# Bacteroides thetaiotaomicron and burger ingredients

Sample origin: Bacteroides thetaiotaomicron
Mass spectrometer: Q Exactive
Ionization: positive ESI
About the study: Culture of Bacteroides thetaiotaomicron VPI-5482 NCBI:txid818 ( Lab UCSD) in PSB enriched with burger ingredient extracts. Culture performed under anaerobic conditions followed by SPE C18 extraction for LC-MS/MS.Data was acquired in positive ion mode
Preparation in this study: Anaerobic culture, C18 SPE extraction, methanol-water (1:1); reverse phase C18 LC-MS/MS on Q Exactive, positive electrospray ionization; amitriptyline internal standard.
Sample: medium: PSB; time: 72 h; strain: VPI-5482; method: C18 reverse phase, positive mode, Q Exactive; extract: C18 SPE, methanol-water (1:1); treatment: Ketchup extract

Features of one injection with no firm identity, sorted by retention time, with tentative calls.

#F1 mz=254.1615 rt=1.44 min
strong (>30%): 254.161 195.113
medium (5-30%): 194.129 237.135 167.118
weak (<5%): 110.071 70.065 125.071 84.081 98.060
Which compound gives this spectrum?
Fragments: 237.135 C11H17N4O2+, 195.113 C10H15N2O2+, 194.129 C10H16N3O+. [M+H]+ of C11H19N5O2; a weak lead is Verpacamide A, NC(N)=NCCCC1NC(=O)C2CCCN2C1=O or something close to it. Likely class: Carboxylic acids and derivatives. (p = 0.60).
Possible structures for C11H19N5O2 [M+H]+ (probability): Verpacamide A, NC(N)=NCCCC1NC(=O)C2CCCN2C1=O 0.60 | other 0.40

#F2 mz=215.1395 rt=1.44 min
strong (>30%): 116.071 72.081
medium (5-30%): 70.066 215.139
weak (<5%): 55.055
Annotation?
Main product ions: 116.071 C5H10NO2+, 72.081 C4H10N+. [M+H]+ of C10H18N2O3; probably Valylproline, CC(C)C(N)C(=O)N1CCCC1C(=O)O or a near isomer. Likely class: Carboxylic acids and derivatives. (p = 0.77).
Possible structures for C10H18N2O3 [M+H]+ (probability): Valylproline, CC(C)C(N)C(=O)N1CCCC1C(=O)O 0.77 | other 0.23

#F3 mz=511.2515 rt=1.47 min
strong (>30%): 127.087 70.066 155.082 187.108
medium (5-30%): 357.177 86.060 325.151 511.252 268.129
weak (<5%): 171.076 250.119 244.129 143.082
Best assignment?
Peaks explained: 127.087 C6H11N2O+, 70.066 C4H8N+. [M+H]+ of C22H34N6O8; a weak lead is CC(NC(=O)C1CCCN1C(=O)CNC(=O)C1CC(O)CN1C(=O)C1CCCN1C(=O)CN)C(=O)O or something close to it. Likely class: Polypeptides. (p = 0.65).
Possible structures for C22H34N6O8 [M+H]+ (probability): CC(NC(=O)C1CCCN1C(=O)CNC(=O)C1CC(O)CN1C(=O)C1CCCN1C(=O)CN)C(=O)O 0.65 | other 0.35

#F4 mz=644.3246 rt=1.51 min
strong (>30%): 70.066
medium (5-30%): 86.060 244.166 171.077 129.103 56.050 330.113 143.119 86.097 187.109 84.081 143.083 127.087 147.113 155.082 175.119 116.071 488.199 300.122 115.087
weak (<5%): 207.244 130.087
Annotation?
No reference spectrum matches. No formula scored well. Small ions: 129.103 C6H13N2O+, 86.060 C4H8NO+, 70.066 C4H8N+.

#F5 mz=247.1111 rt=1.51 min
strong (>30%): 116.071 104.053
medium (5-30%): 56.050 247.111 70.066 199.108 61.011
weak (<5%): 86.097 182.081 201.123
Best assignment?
Fragments: 116.071 C5H10NO2+, 104.053 C4H10NS+, 70.066 C4H8N+, 56.050 C3H6N+. [M+H]+ of C10H18N2O3S; probably Methionylproline, CSCCC(N)C(=O)N1CCCC1C(=O)O or a near isomer. Likely class: Carboxylic acids and derivatives. (p = 0.76).
Possible structures for C10H18N2O3S [M+H]+ (probability): Methionylproline, CSCCC(N)C(=O)N1CCCC1C(=O)O 0.76 | other 0.24

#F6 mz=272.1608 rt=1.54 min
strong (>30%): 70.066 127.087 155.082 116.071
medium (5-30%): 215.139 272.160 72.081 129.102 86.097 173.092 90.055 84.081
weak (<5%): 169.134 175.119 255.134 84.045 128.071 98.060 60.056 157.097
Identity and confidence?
Main product ions: 215.139 C10H19N2O3+, 155.082 C7H11N2O2+, 127.087 C6H11N2O+, 116.071 C5H10NO2+, 72.081 C4H10N+, 70.066 C4H8N+. [M+H]+ of C12H21N3O4; a weak lead is Gly-Pro-Val, CC(C)C(NC(=O)C1CCCN1C(=O)CN)C(=O)O or something close to it. Likely class: Polypeptides. (p = 0.67).
Possible structures for C12H21N3O4 [M+H]+ (probability): Gly-Pro-Val, CC(C)C(NC(=O)C1CCCN1C(=O)CN)C(=O)O 0.67 | other 0.33

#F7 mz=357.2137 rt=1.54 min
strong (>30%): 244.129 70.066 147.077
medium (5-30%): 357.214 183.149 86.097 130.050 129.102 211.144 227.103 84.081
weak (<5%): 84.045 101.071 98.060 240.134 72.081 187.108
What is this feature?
Main product ions: 244.129 C10H18N3O4+, 70.066 C4H8N+. [M+H]+ of C16H28N4O5; a weak lead is Ile-Pro-Gln, CCC(C)C(N)C(=O)N1CCCC1C(=O)NC(CCC(N)=O)C(=O)O or something close to it. (p = 0.53).
Possible structures for C16H28N4O5 [M+H]+ (probability): Leu-Pro-Gln, CC(C)CC(N)C(=O)N1CCCC1C(=O)NC(CCC(N)=O)C(=O)O 0.24 | Ile-Pro-Gln, CCC(C)C(N)C(=O)N1CCCC1C(=O)NC(CCC(N)=O)C(=O)O 0.15 | other 0.61

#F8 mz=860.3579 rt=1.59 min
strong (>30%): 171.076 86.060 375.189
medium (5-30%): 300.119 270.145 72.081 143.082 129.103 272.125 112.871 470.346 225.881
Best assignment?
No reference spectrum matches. No formula scored well. Small ions: 171.076 C7H11N2O3+, 86.060 C4H8NO+, 72.081 C4H10N+.

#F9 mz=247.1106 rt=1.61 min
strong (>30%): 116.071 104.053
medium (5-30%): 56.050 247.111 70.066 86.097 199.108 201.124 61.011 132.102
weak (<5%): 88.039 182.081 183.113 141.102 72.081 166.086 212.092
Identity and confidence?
Assigned ions: 199.108 C9H15N2O3+, 116.071 C5H10NO2+, 104.053 C4H10NS+, 86.097 C5H12N+, 70.066 C4H8N+, 56.050 C3H6N+. [M+H]+ of C10H18N2O3S; probably Methionylproline, CSCCC(N)C(=O)N1CCCC1C(=O)O or a near isomer. Likely class: Carboxylic acids and derivatives. (p = 0.76).
Possible structures for C10H18N2O3S [M+H]+ (probability): Methionylproline, CSCCC(N)C(=O)N1CCCC1C(=O)O 0.76 | other 0.24

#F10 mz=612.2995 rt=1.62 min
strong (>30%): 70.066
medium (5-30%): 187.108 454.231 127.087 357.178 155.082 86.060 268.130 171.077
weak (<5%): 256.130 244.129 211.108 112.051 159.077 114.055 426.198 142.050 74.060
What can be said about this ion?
Fragment formulas: 454.231 C20H32N5O7+, 357.178 C15H25N4O6+, 187.108 C8H15N2O3+, 155.082 C7H11N2O2+, 127.087 C6H11N2O+, 70.066 C4H8N+. C26H42N7O10+; most likely C26H41N7O10 as [M+H]+. No structure assigned. Likely class: Polypeptides. (p = 0.82)

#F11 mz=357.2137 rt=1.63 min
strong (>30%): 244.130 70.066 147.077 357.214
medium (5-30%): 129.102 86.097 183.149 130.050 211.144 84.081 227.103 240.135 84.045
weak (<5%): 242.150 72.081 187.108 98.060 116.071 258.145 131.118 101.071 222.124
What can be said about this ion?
Fragments: 244.130 C10H18N3O4+, 147.077 C5H11N2O3+, 129.102 C6H13N2O+, 70.066 C4H8N+. [M+H]+ of C16H28N4O5; a weak lead is Ile-Pro-Gln, CCC(C)C(N)C(=O)N1CCCC1C(=O)NC(CCC(N)=O)C(=O)O or something close to it. (p = 0.52).
Possible structures for C16H28N4O5 [M+H]+ (probability): Leu-Pro-Gln, CC(C)CC(N)C(=O)N1CCCC1C(=O)NC(CCC(N)=O)C(=O)O 0.15 | Ile-Pro-Gln, CCC(C)C(N)C(=O)N1CCCC1C(=O)NC(CCC(N)=O)C(=O)O 0.12 | other 0.73

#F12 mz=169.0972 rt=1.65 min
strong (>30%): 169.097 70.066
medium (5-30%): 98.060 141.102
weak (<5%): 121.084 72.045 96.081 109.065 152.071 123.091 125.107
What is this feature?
Fragment formulas: 141.102 C7H13N2O+, 98.060 C5H8NO+, 72.045 C3H6NO+, 70.066 C4H8N+. [M+H]+ of C8H12N2O2, probably Cyclo(-Ala-Pro), CC1N=C(O)C2CCCN2C1=O. Likely class: Carboxylic acids and derivatives. (p = 0.71).
Possible structures for C8H12N2O2 [M+H]+ (probability): Cyclo(-Ala-Pro), CC1N=C(O)C2CCCN2C1=O 0.71 | other 0.29

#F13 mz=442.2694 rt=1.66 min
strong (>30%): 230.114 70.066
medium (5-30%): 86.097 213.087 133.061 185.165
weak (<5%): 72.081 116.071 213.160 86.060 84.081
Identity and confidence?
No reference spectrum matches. Formula candidates: C25H36N3O4+ (score 0.16, explains 100%). Small ions: 86.097 C5H12N+, 70.066 C4H8N+.

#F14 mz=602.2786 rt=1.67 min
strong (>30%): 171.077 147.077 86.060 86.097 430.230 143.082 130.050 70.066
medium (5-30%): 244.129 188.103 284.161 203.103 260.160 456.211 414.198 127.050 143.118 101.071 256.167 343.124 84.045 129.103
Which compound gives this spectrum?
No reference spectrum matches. No formula scored well. Small ions: 171.077 C7H11N2O3+, 147.077 C5H11N2O3+, 86.060 C4H8NO+.

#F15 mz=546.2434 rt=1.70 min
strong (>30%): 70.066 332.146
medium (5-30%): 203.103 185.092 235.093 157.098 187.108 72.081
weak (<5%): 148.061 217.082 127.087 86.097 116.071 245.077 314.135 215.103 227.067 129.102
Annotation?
Ion formula probably C22H36N5O11+. The call may need more than this one scan. (p = 0.61).
Possible structures for C22H35N5O11 [M+H]+ (probability): CC(C)C(NC(=O)C(N)CC(=O)O)C(=O)N1CCCC1C(=O)NC(CO)C(=O)NC(CCC(=O)O)C(=O)O (in silico) 0.12 | other 0.88

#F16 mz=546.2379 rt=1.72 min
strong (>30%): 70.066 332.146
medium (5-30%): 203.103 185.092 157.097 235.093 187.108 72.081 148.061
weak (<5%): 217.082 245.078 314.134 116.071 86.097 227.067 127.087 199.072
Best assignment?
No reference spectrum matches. No formula scored well. Small ions: 157.097 C7H13N2O2+, 72.081 C4H10N+, 70.066 C4H8N+.

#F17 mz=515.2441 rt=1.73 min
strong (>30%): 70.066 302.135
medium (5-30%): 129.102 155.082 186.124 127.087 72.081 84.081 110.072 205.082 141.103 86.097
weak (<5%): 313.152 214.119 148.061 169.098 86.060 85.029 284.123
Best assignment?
Ion formula probably C21H35N6O9+. This scan alone may not settle the call. (p = 0.69).
Possible structures for C21H34N6O9 [M+H]+ (probability): CC(C)C(NC(=O)C(N)CC(N)=O)C(=O)N1CCCC1C(=O)NCC(=O)NC(CCC(=O)O)C(=O)O (in silico) 0.13 | other 0.87

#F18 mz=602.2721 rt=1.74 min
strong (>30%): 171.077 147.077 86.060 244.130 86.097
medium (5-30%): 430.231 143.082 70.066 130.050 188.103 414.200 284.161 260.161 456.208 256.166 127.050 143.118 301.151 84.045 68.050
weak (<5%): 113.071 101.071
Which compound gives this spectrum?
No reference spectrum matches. No formula scored well. Small ions: 171.077 C7H11N2O3+, 147.077 C5H11N2O3+, 86.060 C4H8NO+.

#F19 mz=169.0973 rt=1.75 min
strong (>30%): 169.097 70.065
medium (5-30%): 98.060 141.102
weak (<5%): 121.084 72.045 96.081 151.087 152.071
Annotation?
Fragment formulas: 141.102 C7H13N2O+, 98.060 C5H8NO+, 70.065 C4H8N+. [M+H]+ of C8H12N2O2, probably Cyclo(-Ala-Pro), CC1N=C(O)C2CCCN2C1=O. Likely class: Carboxylic acids and derivatives. (p = 0.71).
Possible structures for C8H12N2O2 [M+H]+ (probability): Cyclo(-Ala-Pro), CC1N=C(O)C2CCCN2C1=O 0.71 | other 0.29

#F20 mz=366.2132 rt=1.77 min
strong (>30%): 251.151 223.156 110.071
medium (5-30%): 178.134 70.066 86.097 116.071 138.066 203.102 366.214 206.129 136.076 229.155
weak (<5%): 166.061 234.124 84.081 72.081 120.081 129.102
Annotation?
Assigned ions: 251.151 C12H19N4O2+, 223.156 C11H19N4O+, 110.071 C5H8N3+. C17H28N5O4+; most likely C17H27N5O4 as [M+H]+. No structure assigned. Likely class: Carboxylic acids and derivatives. (p = 1.00).
Possible structures for C17H27N5O4 [M+H]+ (probability): CCC(C)C(NC(=O)C(N)Cc1cnc[nH]1)C(=O)N1CCCC1C(=O)O 0.17 | CC(C)CC(NC(=O)C(N)Cc1cnc[nH]1)C(=O)N1CCCC1C(=O)O 0.16 | other 0.67

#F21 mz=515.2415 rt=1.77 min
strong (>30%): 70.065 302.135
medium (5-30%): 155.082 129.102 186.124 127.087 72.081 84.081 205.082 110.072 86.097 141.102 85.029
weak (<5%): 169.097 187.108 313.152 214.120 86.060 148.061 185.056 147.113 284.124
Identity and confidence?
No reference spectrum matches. No formula scored well. Small ions: 155.082 C7H11N2O2+, 129.102 C6H13N2O+, 70.065 C4H8N+.

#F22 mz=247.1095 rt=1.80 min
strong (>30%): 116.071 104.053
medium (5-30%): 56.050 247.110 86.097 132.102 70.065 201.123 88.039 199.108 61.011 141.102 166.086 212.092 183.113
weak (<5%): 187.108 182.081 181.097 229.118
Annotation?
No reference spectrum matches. No formula scored well. Small ions: 116.071 C5H10NO2+, 86.097 C5H12N+, 56.050 C3H6N+.
